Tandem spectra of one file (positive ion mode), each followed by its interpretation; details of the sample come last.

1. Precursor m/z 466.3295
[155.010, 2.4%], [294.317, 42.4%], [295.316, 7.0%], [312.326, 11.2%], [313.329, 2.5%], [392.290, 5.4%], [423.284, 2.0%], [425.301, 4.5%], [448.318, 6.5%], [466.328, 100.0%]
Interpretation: Composition C23H49NO6P+; not identified further. This scan alone may not settle the call. Retention time: 8.3 min.

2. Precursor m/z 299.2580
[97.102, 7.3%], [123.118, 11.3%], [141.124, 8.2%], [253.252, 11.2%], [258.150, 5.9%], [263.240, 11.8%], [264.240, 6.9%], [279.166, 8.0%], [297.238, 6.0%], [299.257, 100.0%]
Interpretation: Composition C18H35O3+; not identified further. Retention time: 8.5 min.

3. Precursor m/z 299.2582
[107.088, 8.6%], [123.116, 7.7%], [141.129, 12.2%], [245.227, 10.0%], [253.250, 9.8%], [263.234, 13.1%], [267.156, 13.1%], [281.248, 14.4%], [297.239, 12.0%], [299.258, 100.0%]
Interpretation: Composition C18H35O3+; not identified further. Retention time: 8.5 min.

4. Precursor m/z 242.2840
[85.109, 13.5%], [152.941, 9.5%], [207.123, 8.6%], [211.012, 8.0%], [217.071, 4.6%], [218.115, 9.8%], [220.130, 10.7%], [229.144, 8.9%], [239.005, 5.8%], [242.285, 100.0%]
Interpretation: Composition C16H36N+; not identified further. Retention time: 8.5 min.

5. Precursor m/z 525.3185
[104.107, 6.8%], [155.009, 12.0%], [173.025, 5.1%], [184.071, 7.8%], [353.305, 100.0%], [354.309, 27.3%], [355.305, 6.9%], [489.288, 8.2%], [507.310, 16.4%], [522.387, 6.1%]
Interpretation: Ion C25H50O9P+, likely [M+H]+ of C25H49O9P; structure open. Likely class: Glycerophospholipids. This scan alone may not settle the call. Retention time: 8.5 min.
Peaks: m/z 353.305 C22H41O3+ (loss of C3H9O6P); m/z 507.310 C25H48O8P+ (loss of H2O)

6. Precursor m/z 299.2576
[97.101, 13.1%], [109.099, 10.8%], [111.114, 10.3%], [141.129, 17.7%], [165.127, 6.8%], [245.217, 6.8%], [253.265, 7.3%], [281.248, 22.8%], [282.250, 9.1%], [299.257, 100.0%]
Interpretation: Composition C18H35O3+; not identified further. Retention time: 8.5 min.

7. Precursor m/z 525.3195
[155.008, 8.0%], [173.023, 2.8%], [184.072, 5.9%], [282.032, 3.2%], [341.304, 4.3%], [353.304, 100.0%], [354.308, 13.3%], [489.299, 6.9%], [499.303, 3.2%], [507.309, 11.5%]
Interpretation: A weak lead: LPG 19:1, C25H49O9P, [M+H]+. Retention time: 8.5 min.
Peaks: m/z 341.304 C21H41O3+ (loss of C4H9O6P); m/z 353.304 C22H41O3+ (loss of C3H9O6P); m/z 489.299 C25H46O7P+ (loss of 2 H2O); m/z 507.309 C25H48O8P+ (loss of H2O)

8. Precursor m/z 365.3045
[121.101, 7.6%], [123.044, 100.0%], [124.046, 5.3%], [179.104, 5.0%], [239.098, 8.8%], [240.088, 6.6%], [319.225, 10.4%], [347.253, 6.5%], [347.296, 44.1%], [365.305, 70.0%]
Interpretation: Ion C23H41O3+, likely [M+H]+ of C23H40O3; structure open. Retention time: 8.5 min.
Peaks: m/z 121.101 C9H13+; m/z 123.044 C7H7O2+; m/z 365.305 C23H41O3+ (precursor)
Ranked candidates for C23H40O3 [M+H]+: 4% 5-heptadecyl-4,6-dihydroxycyclohexa-2,4-dien-1-one, CCCCCCCCCCCCCCCCCC1=C(O)C=CC(=O)C1O; 4% Hansfordiol A, CC(O)CCCCCCCCCCCCCCCc1cc(O)cc(O)c1; 4% Isomahubannolide-23, C=C1OC(=O)C(=CCCCCCCCCCCCCCCCCC)C1O; 88% none of these

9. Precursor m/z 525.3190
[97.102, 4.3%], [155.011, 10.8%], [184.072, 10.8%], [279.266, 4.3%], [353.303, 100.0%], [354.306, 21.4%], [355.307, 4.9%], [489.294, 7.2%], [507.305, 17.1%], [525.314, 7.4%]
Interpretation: Composition C25H50O9P+; not identified further. This scan alone may not settle the call. Retention time: 8.5 min.

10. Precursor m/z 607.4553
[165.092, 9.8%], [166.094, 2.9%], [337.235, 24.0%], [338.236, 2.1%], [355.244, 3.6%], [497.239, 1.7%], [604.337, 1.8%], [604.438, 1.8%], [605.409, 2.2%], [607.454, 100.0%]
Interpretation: Best ion formula, uncertain: C34H64NaO7+. Retention time: 8.5 min.
Peaks: m/z 165.092 C10H13O2+; m/z 337.235 C18H34NaO4+; m/z 607.454 C34H64NaO7+ (precursor)

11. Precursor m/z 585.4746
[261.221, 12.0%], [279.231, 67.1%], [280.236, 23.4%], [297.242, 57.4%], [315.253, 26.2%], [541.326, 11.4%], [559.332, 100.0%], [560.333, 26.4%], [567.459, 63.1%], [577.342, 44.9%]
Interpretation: Best ion formula, uncertain: C34H65O7+. Retention time: 8.5 min.

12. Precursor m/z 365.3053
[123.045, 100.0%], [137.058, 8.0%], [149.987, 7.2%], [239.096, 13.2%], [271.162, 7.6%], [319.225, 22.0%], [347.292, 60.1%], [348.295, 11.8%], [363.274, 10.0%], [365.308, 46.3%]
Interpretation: Best ion formula, uncertain: C23H41O3+. Retention time: 8.5 min.

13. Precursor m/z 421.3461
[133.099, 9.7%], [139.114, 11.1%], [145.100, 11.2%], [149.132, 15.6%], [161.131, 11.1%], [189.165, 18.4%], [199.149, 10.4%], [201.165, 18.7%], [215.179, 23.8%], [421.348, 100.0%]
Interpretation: Composition C30H45O+; not identified further. Retention time: 8.5 min.

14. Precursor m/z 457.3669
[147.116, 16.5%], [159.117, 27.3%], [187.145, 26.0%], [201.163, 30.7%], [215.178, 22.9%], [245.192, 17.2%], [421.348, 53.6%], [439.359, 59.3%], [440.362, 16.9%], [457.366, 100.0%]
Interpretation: Composition C30H49O3+; not identified further. This scan alone may not settle the call. Retention time: 8.6 min.

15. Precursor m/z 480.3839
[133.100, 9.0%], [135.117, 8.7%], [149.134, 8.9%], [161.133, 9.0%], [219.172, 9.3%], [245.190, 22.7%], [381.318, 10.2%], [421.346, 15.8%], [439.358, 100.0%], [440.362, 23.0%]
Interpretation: Best ion formula, uncertain: C32H50NO2+. This ion alone may not settle the call. Retention time: 8.6 min.
Peaks: m/z 133.100 C10H13+; m/z 135.117 C10H15+; m/z 161.133 C12H17+; m/z 245.190 C17H25O+; m/z 421.346 C30H45O+ (loss of C2H5NO); m/z 439.358 C30H47O2+ (loss of C2H3N)

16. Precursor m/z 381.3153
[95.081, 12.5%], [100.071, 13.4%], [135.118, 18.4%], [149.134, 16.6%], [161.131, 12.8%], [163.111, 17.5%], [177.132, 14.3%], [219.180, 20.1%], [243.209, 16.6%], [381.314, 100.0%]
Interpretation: Best ion formula, uncertain: C27H41O+. This scan alone may not settle the call. Retention time: 8.6 min.

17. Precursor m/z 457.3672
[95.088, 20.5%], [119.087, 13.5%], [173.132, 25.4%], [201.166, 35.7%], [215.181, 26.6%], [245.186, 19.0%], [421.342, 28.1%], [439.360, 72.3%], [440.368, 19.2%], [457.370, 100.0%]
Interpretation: Composition C30H49O3+; not identified further. Retention time: 8.6 min.

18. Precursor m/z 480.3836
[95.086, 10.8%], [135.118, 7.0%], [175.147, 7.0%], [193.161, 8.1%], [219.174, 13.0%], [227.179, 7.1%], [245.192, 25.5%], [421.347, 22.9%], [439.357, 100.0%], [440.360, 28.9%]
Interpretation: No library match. Candidate ion formulas, none certain: C32H50NO2+, score 0.32. Retention time: 8.6 min.

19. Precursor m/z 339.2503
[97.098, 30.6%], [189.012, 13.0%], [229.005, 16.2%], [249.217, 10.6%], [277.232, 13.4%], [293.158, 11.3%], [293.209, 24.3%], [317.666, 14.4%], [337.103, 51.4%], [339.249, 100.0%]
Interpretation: Composition C18H36NaO4+; not identified further. This ion alone may not settle the call. Much of the strong signal is not assigned to this ion. Retention time: 8.6 min.

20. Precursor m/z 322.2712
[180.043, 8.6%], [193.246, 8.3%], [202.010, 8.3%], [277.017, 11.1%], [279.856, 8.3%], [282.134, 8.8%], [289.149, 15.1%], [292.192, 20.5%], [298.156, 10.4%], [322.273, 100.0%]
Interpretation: Composition C18H37NNaO2+; not identified further. This ion alone may not settle the call. Retention time: 8.6 min.

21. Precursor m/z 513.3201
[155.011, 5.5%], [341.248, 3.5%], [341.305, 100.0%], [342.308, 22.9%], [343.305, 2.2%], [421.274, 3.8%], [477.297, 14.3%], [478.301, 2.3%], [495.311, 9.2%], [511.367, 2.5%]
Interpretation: Probably LPG 18:0, C24H49O9P, as [M+H]+. Retention time: 8.7 min.
Peaks: m/z 155.011 C3H8O5P+; m/z 341.305 C21H41O3+ (loss of C3H9O6P); m/z 477.297 C24H46O7P+ (loss of 2 H2O)

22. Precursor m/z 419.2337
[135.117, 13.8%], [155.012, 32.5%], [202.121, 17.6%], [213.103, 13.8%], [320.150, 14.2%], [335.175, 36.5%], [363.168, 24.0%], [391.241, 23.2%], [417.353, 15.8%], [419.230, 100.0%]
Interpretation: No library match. No formula scored well. Fragments with one fitting formula: 135.117 C10H15+. Retention time: 8.7 min.

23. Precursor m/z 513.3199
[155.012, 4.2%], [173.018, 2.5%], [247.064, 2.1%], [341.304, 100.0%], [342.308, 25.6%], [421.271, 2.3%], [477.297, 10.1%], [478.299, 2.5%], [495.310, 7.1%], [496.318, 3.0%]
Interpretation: Probably LPG 18:0, C24H49O9P, as [M+H]+. Retention time: 8.7 min.
Peaks: m/z 341.304 C21H41O3+ (loss of C3H9O6P); m/z 477.297 C24H46O7P+ (loss of 2 H2O); m/z 495.310 C24H48O8P+ (loss of H2O)

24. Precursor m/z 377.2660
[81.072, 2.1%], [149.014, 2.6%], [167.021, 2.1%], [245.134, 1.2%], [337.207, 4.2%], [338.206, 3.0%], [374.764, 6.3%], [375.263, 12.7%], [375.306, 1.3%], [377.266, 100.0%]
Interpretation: Composition C21H38NaO4+; not identified further. This ion alone may not settle the call. Retention time: 8.7 min.

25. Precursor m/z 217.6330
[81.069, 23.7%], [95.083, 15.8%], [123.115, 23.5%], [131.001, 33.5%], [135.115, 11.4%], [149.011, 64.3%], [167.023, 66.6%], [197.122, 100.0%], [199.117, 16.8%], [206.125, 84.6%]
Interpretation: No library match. No formula scored well. Retention time: 8.7 min.

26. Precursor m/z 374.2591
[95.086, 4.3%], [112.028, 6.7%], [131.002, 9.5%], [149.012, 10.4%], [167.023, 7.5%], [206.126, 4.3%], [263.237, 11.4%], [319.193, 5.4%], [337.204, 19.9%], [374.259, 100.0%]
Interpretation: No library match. No formula scored well. Fragments with one fitting formula: 95.086 C7H11+. Retention time: 8.7 min.

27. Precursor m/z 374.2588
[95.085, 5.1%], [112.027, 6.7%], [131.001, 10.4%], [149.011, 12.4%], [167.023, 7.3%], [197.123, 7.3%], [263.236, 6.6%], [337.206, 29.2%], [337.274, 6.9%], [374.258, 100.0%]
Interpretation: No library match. No formula scored well. Fragments with one fitting formula: 95.085 C7H11+. Retention time: 8.8 min.

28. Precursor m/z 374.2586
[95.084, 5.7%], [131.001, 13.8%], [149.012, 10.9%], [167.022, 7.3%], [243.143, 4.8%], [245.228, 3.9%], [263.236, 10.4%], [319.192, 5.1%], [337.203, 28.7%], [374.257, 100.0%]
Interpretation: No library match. No formula scored well. Retention time: 8.8 min.

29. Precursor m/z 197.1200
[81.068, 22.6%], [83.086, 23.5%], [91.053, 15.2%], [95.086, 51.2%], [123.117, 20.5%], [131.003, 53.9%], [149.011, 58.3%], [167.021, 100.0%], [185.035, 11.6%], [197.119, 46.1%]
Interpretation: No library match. No formula scored well. Retention time: 8.8 min.

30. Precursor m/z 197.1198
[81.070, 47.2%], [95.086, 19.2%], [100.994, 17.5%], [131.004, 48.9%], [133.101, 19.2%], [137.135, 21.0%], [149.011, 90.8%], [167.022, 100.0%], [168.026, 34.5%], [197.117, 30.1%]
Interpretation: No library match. No formula scored well. Retention time: 8.8 min.

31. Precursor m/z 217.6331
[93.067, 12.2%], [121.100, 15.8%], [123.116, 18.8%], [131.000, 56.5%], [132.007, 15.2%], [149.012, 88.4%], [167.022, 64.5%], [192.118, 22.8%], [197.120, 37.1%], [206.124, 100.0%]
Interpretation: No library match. No formula scored well. Retention time: 8.8 min.

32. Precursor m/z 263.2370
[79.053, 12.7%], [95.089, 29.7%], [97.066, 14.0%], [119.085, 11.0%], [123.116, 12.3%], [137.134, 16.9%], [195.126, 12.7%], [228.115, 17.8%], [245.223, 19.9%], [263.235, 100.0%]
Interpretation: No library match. No formula scored well. Retention time: 8.8 min.

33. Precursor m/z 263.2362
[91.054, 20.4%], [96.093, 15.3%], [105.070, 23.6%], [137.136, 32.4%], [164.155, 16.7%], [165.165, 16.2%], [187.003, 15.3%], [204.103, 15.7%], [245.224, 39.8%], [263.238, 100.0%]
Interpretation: Best ion formula, uncertain: C18H31O+. Retention time: 8.8 min.

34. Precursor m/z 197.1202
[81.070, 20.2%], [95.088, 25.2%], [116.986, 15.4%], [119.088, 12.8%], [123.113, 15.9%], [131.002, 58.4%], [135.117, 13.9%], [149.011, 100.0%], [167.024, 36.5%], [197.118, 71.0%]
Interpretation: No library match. No formula scored well. Retention time: 8.8 min.

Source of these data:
Organism: Mus musculus
MS platform: maXis
Study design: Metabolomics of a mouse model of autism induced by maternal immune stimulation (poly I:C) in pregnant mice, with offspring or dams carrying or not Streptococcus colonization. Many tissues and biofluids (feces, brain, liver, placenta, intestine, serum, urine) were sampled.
Material: feces
Data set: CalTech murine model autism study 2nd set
